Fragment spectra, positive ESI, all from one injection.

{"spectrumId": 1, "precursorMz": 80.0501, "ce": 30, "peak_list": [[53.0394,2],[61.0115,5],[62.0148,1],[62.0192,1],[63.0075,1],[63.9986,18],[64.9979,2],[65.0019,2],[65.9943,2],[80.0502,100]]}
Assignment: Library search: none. No confident formula. Mass differences fit HCN to 53.0394. Low-mass fragments fit 53.0394 C4H5+. Elutes at 431 s.

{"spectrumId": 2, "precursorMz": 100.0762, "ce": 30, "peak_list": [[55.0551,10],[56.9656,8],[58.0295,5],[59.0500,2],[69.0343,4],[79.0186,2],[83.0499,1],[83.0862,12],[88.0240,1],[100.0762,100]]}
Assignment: Ion formula probably C5H10NO+. The spectrum may be mixed. Elutes at 431 s.

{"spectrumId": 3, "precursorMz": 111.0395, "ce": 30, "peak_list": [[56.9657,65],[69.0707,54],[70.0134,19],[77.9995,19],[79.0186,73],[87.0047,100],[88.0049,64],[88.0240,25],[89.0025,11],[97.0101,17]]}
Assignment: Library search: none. No confident formula. The spectrum may be mixed. Elutes at 432 s.

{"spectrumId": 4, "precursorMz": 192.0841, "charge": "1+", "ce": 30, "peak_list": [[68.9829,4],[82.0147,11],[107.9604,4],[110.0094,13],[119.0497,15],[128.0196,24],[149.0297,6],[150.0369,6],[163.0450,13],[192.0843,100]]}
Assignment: Ion formula probably C11H14NS+. The call may need more than this one scan. Elutes at 431 s.

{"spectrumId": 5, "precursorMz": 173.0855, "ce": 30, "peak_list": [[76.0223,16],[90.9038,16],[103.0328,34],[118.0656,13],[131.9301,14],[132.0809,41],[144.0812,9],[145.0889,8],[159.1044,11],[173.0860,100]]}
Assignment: Ion formula probably C6H13N4S+. Elutes at 430 s.

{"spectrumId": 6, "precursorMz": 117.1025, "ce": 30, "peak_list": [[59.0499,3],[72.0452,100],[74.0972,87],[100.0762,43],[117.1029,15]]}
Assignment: [M+H]+ of C5H12N2O, probably 1,1-diethylurea, CCN(CC)C(N)=O. Likely class: Organic carbonic acids and derivatives. Elutes at 432 s.
Possible structures for C5H12N2O [M+H]+ (probability): 1,1-diethylurea, CCN(CC)C(N)=O: 0.75; none of these: 0.25
Annotated peaks: 72.0452: C3H6NO+ (C2H7N lost); 74.0972: C4H12N+ (HNCO lost); 100.0762: C5H10NO+ (NH3 lost); 117.1029: precursor

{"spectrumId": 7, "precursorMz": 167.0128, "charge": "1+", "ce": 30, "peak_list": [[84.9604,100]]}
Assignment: Reads as inorganic or metal-containing ion. Elutes at 433 s.

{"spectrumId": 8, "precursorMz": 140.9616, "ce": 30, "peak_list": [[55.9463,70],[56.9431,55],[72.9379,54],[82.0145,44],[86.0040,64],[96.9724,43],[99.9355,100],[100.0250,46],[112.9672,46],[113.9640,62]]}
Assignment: Reads as inorganic or metal-containing ion. Elutes at 430 s.

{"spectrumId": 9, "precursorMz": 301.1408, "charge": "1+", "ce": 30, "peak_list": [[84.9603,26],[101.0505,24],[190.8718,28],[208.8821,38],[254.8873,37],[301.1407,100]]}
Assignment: Composition C16H22NaO4+; not identified further. This ion alone may not settle the call. Some main peaks are unassigned, so the spectrum may be mixed. Elutes at 432 s.

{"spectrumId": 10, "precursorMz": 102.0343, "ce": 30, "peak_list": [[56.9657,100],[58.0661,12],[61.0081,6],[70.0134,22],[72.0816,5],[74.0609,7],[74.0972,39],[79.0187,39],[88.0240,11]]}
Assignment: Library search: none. No confident formula. Elutes at 430 s.

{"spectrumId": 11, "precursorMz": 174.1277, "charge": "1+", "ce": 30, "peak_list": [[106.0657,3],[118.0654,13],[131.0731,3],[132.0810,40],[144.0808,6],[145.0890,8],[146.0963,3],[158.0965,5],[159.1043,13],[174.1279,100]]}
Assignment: [M+H]+ of C12H15N, probably 2,2,4-Trimethyl-1,2-dihydroquinoline, CC1=CC(C)(C)Nc2ccccc21. Likely class: Quinolines and derivatives. Elutes at 433 s.
Possible structures for C12H15N [M+H]+ (probability): 2,2,4-Trimethyl-1,2-dihydroquinoline, CC1=CC(C)(C)Nc2ccccc21: 0.88; none of these: 0.12
Annotated peaks: 106.0657: C7H8N+ (C5H8 lost); 118.0654: C8H8N+ (C4H8 lost); 132.0810: C9H10N+ (C3H6 lost); 144.0808: C10H10N+ (C2H6 lost); 145.0890: C10H11N+•; 146.0963: C10H12N+ (C2H4 lost); 158.0965: C11H12N+ (CH4 lost); 159.1043: C11H13N+•; 174.1279: precursor

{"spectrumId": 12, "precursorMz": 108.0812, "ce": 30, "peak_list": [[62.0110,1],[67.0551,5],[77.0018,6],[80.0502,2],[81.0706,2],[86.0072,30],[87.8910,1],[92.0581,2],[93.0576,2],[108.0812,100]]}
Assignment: Ion formula probably C7H10N+. The call may need more than this one scan. Elutes at 432 s.

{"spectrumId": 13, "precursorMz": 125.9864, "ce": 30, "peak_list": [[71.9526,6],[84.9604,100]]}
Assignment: Reads as inorganic or metal-containing ion. Elutes at 433 s.

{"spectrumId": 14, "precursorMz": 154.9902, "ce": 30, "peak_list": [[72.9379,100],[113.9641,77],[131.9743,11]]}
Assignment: Reads as inorganic or metal-containing ion. Elutes at 432 s.

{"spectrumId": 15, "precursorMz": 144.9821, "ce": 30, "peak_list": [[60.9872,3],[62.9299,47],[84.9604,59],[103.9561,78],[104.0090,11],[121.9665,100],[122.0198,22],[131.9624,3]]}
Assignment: Reads as inorganic or metal-containing ion. Elutes at 430 s.

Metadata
Source: Homo sapiens
MS platform: Thermo Q Exactive Orbitrap
This injection: time: 24 h; method: positive mode, reversed phase; treatment: normoxia (control); material: cultured cells; strain: 5637 bladder cancer cell line; sample source: 5637 cells
Study: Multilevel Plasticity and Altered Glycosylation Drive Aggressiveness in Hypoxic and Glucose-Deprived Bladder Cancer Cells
